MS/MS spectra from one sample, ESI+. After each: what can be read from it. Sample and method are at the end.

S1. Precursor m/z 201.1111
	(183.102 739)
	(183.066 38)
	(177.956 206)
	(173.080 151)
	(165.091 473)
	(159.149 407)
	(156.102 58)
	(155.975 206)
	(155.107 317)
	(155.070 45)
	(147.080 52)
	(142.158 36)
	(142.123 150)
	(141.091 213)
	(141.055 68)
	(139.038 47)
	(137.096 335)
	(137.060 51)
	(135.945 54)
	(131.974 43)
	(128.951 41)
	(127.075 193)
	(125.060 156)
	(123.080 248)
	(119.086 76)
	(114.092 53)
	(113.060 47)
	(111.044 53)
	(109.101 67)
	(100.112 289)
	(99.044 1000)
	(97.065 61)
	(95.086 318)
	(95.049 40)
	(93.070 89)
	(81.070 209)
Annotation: Tentative composition C10H17O4+. Another ion of the same compound would help confirm this. (p = 0.62). It comes off at 1.5 min.
Fragment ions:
m/z 183.102 C10H15O3+ (loss of H2O)
m/z 173.080 C8H13O4+ (loss of C2H4)
m/z 165.091 C10H13O2+ (loss of 2 H2O)
m/z 155.107 C9H15O2+ (loss of CH2O2)
m/z 155.070 C8H11O3+ (loss of C2H6O)
m/z 147.080 C10H11O+ (loss of 3 H2O)
m/z 141.091 C8H13O2+ (loss of C2H4O2)
m/z 141.055 C7H9O3+ (loss of C3H8O)
m/z 139.038 C7H7O3+ (loss of C3H10O)
m/z 137.096 C9H13O+ (loss of CH2O2 + H2O)
m/z 137.060 C8H9O2+ (loss of C2H8O2)
m/z 127.075 C7H11O2+ (loss of C3H6O2)
m/z 125.060 C7H9O2+ (loss of C3H8O2)
m/z 123.080 C8H11O+ (loss of C2H6O3)
m/z 119.086 C9H11+ (loss of CH6O4)
m/z 113.060 C6H9O2+ (loss of C4H8O2)
m/z 111.044 C6H7O2+ (loss of C4H10O2)
m/z 109.101 C8H13+ (loss of C2H4O4)
m/z 99.044 C5H7O2+
m/z 97.065 C6H9O+
m/z 95.086 C7H11+
m/z 95.049 C6H7O+
m/z 93.070 C7H9+
m/z 81.070 C6H9+

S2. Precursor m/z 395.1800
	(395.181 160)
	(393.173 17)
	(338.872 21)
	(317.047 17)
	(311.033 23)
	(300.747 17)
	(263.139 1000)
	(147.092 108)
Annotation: Tentative composition C19H27N2O7+. (p = 0.81). It comes off at 1.6 min.
Fragment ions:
m/z 395.181 C19H27N2O7+ precursor
m/z 263.139 C14H19N2O3+
m/z 147.092 C9H11N2+

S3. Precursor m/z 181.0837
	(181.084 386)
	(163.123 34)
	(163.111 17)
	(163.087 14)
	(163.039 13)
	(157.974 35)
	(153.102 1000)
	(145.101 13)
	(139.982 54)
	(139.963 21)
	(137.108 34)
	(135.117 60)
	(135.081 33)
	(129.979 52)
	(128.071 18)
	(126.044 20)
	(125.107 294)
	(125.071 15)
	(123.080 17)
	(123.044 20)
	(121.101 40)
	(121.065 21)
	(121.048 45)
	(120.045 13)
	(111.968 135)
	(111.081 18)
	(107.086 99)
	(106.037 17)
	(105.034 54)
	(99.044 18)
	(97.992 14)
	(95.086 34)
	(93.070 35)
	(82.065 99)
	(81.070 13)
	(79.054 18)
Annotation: Tentative composition C8H14NaO3+. This spectrum alone may not be enough to confirm it. Much of the strong signal is not assigned to this ion. It comes off at 1.6 min.

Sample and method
Sample origin: Amycolatopsis
MS platform: Q-Exactive
Preparation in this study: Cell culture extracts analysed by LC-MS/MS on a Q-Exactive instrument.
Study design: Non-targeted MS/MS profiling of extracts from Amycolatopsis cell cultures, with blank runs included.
Material: cell culture extract
Method: Q-Exactive LC-MS/MS
Data set: Amycolatopsis Extracts
Tags: Amycolatopsis, LC-MS/MS, extracts
Repository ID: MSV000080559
